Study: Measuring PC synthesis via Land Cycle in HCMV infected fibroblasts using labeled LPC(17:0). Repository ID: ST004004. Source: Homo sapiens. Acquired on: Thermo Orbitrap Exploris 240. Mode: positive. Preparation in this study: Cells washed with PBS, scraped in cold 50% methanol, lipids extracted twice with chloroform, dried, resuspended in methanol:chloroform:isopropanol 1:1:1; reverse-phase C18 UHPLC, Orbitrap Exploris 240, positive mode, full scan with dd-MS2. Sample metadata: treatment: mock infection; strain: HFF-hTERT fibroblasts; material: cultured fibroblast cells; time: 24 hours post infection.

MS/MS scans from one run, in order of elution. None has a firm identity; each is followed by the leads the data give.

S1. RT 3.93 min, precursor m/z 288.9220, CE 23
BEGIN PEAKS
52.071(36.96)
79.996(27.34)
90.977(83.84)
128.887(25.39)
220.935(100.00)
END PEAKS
Reads as inorganic or metal-containing ion. Confidence 0.65.

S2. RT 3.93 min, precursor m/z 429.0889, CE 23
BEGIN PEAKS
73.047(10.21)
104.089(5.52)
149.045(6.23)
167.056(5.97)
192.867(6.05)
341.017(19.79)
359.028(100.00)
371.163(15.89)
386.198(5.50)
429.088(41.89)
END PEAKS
Reads as siloxane background ion. Confidence 0.95.

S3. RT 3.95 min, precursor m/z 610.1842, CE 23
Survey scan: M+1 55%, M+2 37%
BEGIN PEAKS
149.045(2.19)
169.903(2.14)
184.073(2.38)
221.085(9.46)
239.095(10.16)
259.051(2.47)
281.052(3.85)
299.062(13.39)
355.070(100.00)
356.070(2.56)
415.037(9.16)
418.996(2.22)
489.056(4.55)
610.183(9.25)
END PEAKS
Reads as siloxane background ion. Confidence 0.95.

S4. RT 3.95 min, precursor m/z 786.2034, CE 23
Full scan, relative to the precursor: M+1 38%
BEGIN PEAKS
107.967(3.50)
193.050(29.74) <C10H9O4+>
200.093(2.83)
228.782(3.10)
339.725(3.29)
343.863(3.29)
407.470(3.55)
588.058(3.45)
769.176(100.00) <C40H33O16+ (NH3 lost)>
END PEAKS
Tentatively O=C1OCCOC(=O)c2ccc(cc2)C(=O)OCCOC(=O)c2ccc(cc2)C(=O)OCCOC(=O)c2ccc(cc2)C(=O)OCCOC(=O)c2ccc1cc2 (C40H32O16, [M+NH4]+). This scan alone may not settle the call. Confidence 0.67.
Chance of each structure for C40H32O16 [M+NH4]+: O=C1OCCOC(=O)c2ccc(cc2)C(=O)OCCOC(=O)c2ccc(cc2)C(=O)OCCOC(=O)c2ccc(cc2)C(=O)OCCOC(=O)c2ccc1cc2: 0.67; not listed: 0.33

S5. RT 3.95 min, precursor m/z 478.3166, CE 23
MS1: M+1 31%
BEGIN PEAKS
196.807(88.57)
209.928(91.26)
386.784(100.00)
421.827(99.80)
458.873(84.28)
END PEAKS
Best ion formula, uncertain: C27H44NO6+. This scan alone may not settle the call. Some main peaks are unassigned, so the spectrum may be mixed.

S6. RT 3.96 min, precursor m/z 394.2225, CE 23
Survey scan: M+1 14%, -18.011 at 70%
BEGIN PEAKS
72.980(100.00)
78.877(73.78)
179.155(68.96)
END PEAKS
Best ion formula, uncertain: C21H32NO6+. This ion alone may not settle the call.

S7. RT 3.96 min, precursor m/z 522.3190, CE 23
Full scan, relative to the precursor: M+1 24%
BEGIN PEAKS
71.047(5.96)
143.919(7.25)
164.008(7.96)
184.073(100.00) <C5H15NO4P+>
479.216(13.34)
522.316(14.18) <precursor>
END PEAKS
Best ion formula, uncertain: C25H49NO8P+. Class: Glycerophospholipids. Confidence 0.68.

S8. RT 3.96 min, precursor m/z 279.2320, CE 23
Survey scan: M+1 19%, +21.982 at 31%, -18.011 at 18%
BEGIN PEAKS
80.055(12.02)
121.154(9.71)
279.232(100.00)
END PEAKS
Best ion formula, uncertain: C18H31O2+. This scan alone may not settle the call.

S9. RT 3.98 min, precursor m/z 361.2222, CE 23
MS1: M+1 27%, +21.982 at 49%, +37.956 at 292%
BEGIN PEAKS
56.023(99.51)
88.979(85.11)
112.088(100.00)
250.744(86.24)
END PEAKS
Best ion formula, uncertain: C18H33O7+. This scan alone may not settle the call. Some main peaks are unassigned, so the spectrum may be mixed.

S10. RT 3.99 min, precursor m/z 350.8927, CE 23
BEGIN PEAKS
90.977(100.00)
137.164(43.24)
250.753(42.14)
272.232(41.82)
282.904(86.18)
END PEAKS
Reads as inorganic or metal-containing ion. Confidence 0.65.

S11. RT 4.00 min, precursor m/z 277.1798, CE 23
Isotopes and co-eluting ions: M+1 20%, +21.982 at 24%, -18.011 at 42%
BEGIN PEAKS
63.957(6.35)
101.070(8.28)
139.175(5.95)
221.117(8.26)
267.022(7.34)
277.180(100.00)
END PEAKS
Best ion formula, uncertain: C17H25O3+. This scan alone may not settle the call.

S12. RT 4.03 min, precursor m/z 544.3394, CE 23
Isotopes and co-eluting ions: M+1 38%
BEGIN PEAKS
95.959(4.68)
184.073(100.00) <C5H15NO4P+>
242.990(4.57)
485.227(5.83)
544.341(14.69) <precursor>
END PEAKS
Tentatively the lipid LPC 20:4 (C28H50NO7P, [M+H]+). Confidence 0.54.

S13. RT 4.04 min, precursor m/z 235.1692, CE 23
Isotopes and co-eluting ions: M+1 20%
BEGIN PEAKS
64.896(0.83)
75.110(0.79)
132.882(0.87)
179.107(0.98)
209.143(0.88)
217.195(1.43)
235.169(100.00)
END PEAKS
Best ion formula, uncertain: C15H23O2+. This scan alone may not settle the call.

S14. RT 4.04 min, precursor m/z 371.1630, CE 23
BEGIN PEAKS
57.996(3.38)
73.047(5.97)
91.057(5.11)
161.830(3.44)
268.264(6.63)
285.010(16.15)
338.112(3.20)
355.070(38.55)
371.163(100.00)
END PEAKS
Reads as siloxane background ion. Confidence 0.95. The spectrum may be mixed.

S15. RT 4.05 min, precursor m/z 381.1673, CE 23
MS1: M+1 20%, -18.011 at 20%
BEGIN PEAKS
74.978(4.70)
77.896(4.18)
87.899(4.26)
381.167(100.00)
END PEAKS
Best ion formula, uncertain: C21H26NaO5+. This ion alone may not settle the call.

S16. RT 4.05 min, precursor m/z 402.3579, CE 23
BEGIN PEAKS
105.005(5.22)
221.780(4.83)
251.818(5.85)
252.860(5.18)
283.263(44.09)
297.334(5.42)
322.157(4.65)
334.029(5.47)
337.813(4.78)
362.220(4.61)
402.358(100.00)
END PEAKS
Ranked ion formulas (unconfirmed): C23H48NO4+ (33% of fragment height).

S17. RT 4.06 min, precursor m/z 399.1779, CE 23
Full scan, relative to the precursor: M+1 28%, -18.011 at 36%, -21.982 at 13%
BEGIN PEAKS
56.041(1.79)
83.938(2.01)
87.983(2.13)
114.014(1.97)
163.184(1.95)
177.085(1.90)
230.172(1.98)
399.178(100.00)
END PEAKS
Best ion formula, uncertain: C21H28NaO6+. This scan alone may not settle the call.

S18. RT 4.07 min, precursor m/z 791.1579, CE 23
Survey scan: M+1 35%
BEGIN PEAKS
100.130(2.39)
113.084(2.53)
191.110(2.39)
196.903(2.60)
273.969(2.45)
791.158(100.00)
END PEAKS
Best ion formula, uncertain: C40H32NaO16+. This ion alone may not settle the call.

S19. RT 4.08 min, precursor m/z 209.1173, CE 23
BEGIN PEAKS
48.898(3.52)
58.969(2.81)
64.040(2.91)
114.094(3.02)
135.080(79.86) <C9H11O+ (C3H6O2 lost)>
191.179(6.67)
199.129(3.42)
209.117(100.00) <precursor>
END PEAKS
Best ion formula, uncertain: C12H17O3+. Confidence 0.86. The spectrum may be mixed.

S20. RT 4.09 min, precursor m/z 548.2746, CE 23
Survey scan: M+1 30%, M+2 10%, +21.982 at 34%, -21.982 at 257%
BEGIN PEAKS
124.021(4.55)
143.873(4.74)
164.009(34.84) <C2H8NNaO4P+>
369.451(5.14)
385.275(14.06)
407.257(21.29)
505.232(100.00) <C25H39NaO7P+ (C2H5N lost)>
548.273(73.34) <precursor>
END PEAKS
Tentatively the lipid LPE 22:6 (C27H44NO7P, [M+Na]+). Confidence 0.66.

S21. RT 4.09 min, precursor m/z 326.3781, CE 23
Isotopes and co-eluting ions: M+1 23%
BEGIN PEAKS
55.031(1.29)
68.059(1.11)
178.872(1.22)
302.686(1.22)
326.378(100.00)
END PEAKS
Best ion formula, uncertain: C22H48N+.

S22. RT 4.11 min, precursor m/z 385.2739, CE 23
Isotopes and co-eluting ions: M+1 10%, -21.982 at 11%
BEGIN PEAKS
53.903(5.08)
64.885(5.03)
67.054(8.07) <C5H7+>
79.054(5.33) <C6H7+>
80.948(6.14)
81.070(10.83) <C6H9+>
91.054(6.15) <C7H7+>
93.070(8.31) <C7H9+>
105.070(6.15) <C8H9+>
119.850(4.89)
266.150(5.40)
269.821(5.27)
377.075(6.24)
385.274(100.00) <precursor>
END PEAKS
Ion formula C25H37O3+; adduct and structure open. This scan alone may not settle the call. Confidence 0.96.

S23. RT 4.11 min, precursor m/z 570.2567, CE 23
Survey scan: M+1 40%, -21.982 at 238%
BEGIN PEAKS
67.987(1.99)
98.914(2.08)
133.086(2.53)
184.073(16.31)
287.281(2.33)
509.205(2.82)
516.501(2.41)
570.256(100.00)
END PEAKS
Ranked ion formulas (unconfirmed): C22H47NNaO10P2+ (77% of fragment height). Top candidate: [M+Na]+ of C22H47NO10P2. Assuming C22H47NNaO10P2+: fragment formulas: 509.205 C20H40NaO9P2+, 133.086 C6H13O3+.

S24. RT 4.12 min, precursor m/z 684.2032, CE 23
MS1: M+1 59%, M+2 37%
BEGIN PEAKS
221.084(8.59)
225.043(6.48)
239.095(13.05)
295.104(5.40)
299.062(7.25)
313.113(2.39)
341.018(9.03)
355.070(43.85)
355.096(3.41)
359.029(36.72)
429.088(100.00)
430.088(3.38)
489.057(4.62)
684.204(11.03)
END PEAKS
Reads as siloxane background ion. Confidence 0.95.

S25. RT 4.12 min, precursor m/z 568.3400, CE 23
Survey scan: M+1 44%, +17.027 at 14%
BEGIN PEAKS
84.014(3.48)
89.859(3.61)
98.087(3.57)
147.186(3.45)
184.073(100.00) <C5H15NO4P+>
236.890(3.97)
311.330(3.97)
396.886(3.50)
415.228(3.72)
486.418(4.59)
568.339(11.37) <precursor>
END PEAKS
Tentatively the lipid LPC 22:6 (C30H50NO7P, [M+H]+). Confidence 0.57.

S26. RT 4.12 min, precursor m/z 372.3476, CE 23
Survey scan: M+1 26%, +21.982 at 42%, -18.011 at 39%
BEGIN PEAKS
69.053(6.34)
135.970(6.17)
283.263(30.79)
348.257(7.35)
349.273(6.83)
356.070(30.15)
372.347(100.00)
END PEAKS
Best ion formula, uncertain: C22H46NO3+. This scan alone may not settle the call.

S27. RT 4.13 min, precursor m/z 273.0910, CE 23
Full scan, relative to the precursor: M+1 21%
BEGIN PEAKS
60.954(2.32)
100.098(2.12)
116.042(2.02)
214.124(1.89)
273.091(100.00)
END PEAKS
Best ion formula, uncertain: C19H13O2+. This scan alone may not settle the call.

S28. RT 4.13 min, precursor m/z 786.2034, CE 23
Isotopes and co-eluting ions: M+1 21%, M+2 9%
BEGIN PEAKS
95.978(4.29)
107.967(6.11)
166.130(4.28)
193.050(26.17) <C10H9O4+>
231.736(4.65)
251.755(4.58)
305.721(4.39)
333.088(6.04)
482.707(4.98)
697.642(4.57)
757.436(4.95)
765.566(4.64)
769.176(100.00) <C40H33O16+ (NH3 lost)>
END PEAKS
Tentatively O=C1OCCOC(=O)c2ccc(cc2)C(=O)OCCOC(=O)c2ccc(cc2)C(=O)OCCOC(=O)c2ccc(cc2)C(=O)OCCOC(=O)c2ccc1cc2 (C40H32O16, [M+NH4]+). This scan alone may not settle the call. Confidence 0.67.
Chance of each structure for C40H32O16 [M+NH4]+: O=C1OCCOC(=O)c2ccc(cc2)C(=O)OCCOC(=O)c2ccc(cc2)C(=O)OCCOC(=O)c2ccc(cc2)C(=O)OCCOC(=O)c2ccc1cc2: 0.67; not listed: 0.33

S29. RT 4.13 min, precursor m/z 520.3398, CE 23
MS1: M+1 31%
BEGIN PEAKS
62.932(4.07)
64.960(4.26)
184.073(100.00) <C5H15NO4P+>
385.178(7.17)
450.762(4.79)
520.341(9.45) <precursor>
END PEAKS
Probably LPC 18:2, C26H50NO7P, as [M+H]+. Confidence 0.81.
